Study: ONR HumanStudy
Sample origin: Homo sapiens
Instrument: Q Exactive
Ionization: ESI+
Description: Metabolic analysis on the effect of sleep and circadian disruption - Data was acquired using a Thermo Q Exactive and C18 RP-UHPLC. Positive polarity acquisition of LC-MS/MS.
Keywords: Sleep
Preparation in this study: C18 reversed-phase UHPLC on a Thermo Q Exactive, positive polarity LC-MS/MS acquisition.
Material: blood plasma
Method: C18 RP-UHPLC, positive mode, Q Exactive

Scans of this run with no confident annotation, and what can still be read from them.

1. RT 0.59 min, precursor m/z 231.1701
[231.170=4%(C11H23N2O3+ precursor) 173.081=9% 87.100=7% 86.096=100%(C5H12N+ (loss of C6H11NO3)) 85.028=51%(C4H5O2+ (loss of C7H18N2O)) 69.070=4%(C5H9+ (loss of C6H14N2O3)) 60.081=6%(C3H10N+ (loss of C8H13NO3))]
-> C11H23N2O3+; most likely C11H22N2O3 as [M+H]+. No structure assigned. Likely class: Carboxylic acids and derivatives.
Possible structures for C11H22N2O3 [M+H]+ (probability): H-Ile-Val-OH, CCC(C)C(N)C(=O)NC(C(=O)O)C(C)C: 0.11 | Leucylvaline, CC(C)CC(N)C(=O)NC(C(=O)O)C(C)C: 0.05 | something else: 0.84

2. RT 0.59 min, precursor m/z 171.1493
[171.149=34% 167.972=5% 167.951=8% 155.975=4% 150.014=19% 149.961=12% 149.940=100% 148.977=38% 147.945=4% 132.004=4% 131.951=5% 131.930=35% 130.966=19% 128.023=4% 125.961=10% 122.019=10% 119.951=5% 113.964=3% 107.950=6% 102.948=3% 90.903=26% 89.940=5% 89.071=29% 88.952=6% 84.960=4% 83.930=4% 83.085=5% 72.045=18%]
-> Best ion formula, uncertain: C9H19N2O+. A better scan would help confirm this. Some main peaks are unassigned, so the spectrum may be mixed.

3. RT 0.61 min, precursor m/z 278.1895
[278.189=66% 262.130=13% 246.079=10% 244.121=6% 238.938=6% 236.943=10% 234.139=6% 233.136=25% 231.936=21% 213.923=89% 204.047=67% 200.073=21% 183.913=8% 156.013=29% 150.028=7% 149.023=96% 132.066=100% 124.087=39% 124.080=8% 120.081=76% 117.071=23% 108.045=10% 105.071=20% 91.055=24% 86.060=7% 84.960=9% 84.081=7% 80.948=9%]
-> Ion formula C20H24N+; adduct and structure open. A better scan would help confirm this. Some main peaks are unassigned, so the spectrum may be mixed.

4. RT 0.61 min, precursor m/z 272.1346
[250.942=2% 232.930=3% 229.133=13% 227.939=4% 220.908=3% 213.110=12%(C9H15N3O3+•) 212.103=100%(C9H14N3O3+ (loss of CH4N2O)) 192.913=8% 191.843=3% 186.125=5% 167.103=4% 166.098=34%(C8H12N3O+ (loss of C2H6N2O3)) 156.078=2% 148.113=4% 142.087=2% 141.104=2% 130.087=2% 128.072=3% 115.076=8%(C6H11O2+ (loss of C4H7N5O2)) 110.072=8% 110.060=2% 110.036=3% 86.097=9%(C5H12N+ (loss of C5H6N4O4)) 86.061=2% 84.960=5% 84.081=4% 69.071=2% 61.040=28%]
-> Best ion formula, uncertain: C10H18N5O4+.

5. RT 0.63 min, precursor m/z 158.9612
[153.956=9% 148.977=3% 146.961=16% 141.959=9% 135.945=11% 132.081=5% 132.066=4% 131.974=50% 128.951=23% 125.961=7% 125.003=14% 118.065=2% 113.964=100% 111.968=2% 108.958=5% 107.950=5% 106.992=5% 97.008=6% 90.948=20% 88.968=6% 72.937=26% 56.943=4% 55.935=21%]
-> Likely inorganic or metal-containing ion.

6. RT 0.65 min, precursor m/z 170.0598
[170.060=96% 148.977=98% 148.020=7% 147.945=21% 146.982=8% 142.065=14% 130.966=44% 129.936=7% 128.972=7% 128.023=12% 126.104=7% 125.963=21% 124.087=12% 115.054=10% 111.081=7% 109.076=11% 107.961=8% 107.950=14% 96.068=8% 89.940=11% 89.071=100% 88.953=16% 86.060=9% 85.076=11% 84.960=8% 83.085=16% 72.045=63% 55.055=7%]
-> Best ion formula, uncertain: C11H8NO+. This ion alone may not settle the call. Some main peaks are unassigned, so the spectrum may be mixed.

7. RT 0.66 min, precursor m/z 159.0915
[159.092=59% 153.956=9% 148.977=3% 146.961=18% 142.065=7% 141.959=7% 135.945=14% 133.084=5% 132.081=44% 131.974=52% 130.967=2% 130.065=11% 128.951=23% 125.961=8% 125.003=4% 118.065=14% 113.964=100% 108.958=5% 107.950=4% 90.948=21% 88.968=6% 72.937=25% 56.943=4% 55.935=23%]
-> Ion formula C10H11N2+; adduct and structure open. A better scan would help confirm this. Some main peaks are unassigned, so the spectrum may be mixed.

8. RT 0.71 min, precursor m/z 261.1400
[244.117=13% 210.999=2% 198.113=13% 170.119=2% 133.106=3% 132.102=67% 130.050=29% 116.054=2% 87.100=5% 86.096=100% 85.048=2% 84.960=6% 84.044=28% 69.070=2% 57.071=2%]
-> By mass alone: 84.044 C4H6NO+.

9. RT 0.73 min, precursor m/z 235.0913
[235.092=31%(C8H15N2O6+ precursor) 231.933=8% 219.936=4% 217.082=13%(C8H13N2O5+ (loss of H2O)) 213.923=43% 211.941=20% 203.938=8% 201.923=12% 193.930=21% 192.017=4% 189.087=21%(C7H13N2O4+ (loss of CH2O2)) 188.927=9% 183.912=9% 174.058=3% 172.953=7% 170.916=4% 162.057=4% 160.060=38%(C6H10NO4+ from *CCN(CC(=O)O)CC(=O)O) 154.943=4% 146.060=15% 136.077=5% 132.066=27%(C5H10NO3+ (loss of C3H5NO3)) 131.976=5% 113.964=10% 103.059=4% 102.055=100%(C4H8NO2+ from *CCNCC(=O)O) 56.050=22%(C3H6N+ (loss of C5H9NO6)) 55.935=10%]
-> Likely Ethylenediaminetriacetic acid, O=C(O)CNCCN(CC(=O)O)CC(=O)O (C8H14N2O6, [M+H]+).
Possible structures for C8H14N2O6 [M+H]+ (probability): Ethylenediaminetriacetic acid, O=C(O)CNCCN(CC(=O)O)CC(=O)O: 0.70 | something else: 0.30

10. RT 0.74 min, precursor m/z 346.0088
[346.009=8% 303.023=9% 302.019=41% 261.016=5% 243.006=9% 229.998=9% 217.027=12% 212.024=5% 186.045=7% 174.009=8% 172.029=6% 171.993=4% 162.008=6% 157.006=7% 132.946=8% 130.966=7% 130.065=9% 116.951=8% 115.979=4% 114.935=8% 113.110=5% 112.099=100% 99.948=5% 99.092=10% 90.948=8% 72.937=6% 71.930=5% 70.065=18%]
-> Neutral losses: CO2 to 302.019. By mass alone: 130.065 C9H8N+, 99.092 C5H11N2+, 70.065 C4H8N+.

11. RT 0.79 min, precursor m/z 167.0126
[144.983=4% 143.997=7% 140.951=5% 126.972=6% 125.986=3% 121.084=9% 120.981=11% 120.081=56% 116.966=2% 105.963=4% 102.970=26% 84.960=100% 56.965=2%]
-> Probably not a sample metabolite as such: calcium adduct ion, CaC5H7N2O2+.

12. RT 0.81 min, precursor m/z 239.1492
[239.152=8% 217.963=23% 216.920=7% 211.942=11% 194.947=35% 193.932=16% 188.926=15% 181.051=4% 174.972=3% 170.916=4% 160.175=3% 155.976=5% 151.097=4%(C6H15O4+ from *OCCOCCOCCO) 147.183=4% 136.906=3% 133.086=38%(C6H13O3+ from *CCOCCOCCO) 99.093=3% 95.086=12%(C7H11+ (loss of C3H12O6)) 90.977=6% 89.060=100%(C4H9O2+ from *CCOCCO) 85.102=5%(C6H13+ (loss of C4H10O6)) 84.960=4% 81.070=4%(C6H9+ (loss of C4H14O6)) 73.879=3% 71.086=6%(C5H11+ (loss of C5H12O6)) 67.055=4% 57.071=18%(C4H9+ (loss of C6H14O6)) 55.935=4%]
-> Likely pentaethylene glycol, OCCOCCOCCOCCOCCO (C10H22O6, [M+H]+). Likely class: Organooxygen compounds.
Possible structures for C10H22O6 [M+H]+ (probability): pentaethylene glycol, OCCOCCOCCOCCOCCO: 0.72 | something else: 0.28

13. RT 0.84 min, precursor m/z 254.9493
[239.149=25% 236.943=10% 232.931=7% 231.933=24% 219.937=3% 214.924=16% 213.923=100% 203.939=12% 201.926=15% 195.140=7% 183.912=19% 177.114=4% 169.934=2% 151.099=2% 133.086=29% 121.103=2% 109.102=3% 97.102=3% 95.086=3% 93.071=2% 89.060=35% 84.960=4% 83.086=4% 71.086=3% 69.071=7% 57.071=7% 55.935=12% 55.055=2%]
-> Likely inorganic or metal-containing ion.

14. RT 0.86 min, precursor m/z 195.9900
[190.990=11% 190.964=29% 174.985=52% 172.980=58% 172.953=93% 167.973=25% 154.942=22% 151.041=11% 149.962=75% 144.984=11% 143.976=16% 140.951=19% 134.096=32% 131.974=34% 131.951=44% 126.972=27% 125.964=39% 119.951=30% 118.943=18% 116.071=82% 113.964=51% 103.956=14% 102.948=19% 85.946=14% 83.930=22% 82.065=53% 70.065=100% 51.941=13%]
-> Likely inorganic or metal-containing ion. A better scan would help confirm this.

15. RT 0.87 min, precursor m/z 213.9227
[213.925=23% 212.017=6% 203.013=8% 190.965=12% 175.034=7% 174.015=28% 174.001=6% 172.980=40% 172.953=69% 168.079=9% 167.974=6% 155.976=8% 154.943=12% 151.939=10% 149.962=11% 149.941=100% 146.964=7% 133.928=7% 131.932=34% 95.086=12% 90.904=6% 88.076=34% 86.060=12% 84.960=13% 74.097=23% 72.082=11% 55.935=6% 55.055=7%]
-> Likely inorganic or metal-containing ion.

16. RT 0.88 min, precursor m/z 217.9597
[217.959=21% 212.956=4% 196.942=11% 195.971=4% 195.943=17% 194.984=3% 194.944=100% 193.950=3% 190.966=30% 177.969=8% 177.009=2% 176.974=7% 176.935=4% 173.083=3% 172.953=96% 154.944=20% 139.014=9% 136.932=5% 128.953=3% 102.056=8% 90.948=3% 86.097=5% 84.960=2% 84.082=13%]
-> Likely inorganic or metal-containing ion.

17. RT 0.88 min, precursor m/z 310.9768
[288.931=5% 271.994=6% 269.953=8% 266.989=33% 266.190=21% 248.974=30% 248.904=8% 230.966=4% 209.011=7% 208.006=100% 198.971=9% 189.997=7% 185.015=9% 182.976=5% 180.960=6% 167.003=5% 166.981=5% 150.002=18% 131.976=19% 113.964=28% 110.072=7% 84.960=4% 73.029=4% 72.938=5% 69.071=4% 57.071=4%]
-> Probably not a sample metabolite as such: iron adduct ion, FeC10H11N2O4S+.

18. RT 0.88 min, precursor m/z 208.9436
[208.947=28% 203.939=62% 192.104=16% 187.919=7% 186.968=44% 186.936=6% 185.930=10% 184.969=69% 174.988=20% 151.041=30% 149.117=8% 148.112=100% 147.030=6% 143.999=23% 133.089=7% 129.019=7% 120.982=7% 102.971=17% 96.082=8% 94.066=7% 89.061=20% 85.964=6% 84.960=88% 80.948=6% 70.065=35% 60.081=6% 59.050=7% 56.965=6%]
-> Likely inorganic or metal-containing ion. A better scan would help confirm this.

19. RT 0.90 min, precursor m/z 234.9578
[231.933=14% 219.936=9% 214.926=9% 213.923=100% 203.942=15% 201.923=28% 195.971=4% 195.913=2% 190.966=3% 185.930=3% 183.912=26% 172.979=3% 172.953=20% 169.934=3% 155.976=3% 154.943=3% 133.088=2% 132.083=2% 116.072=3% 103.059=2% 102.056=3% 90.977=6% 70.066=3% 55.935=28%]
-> Likely inorganic or metal-containing ion.
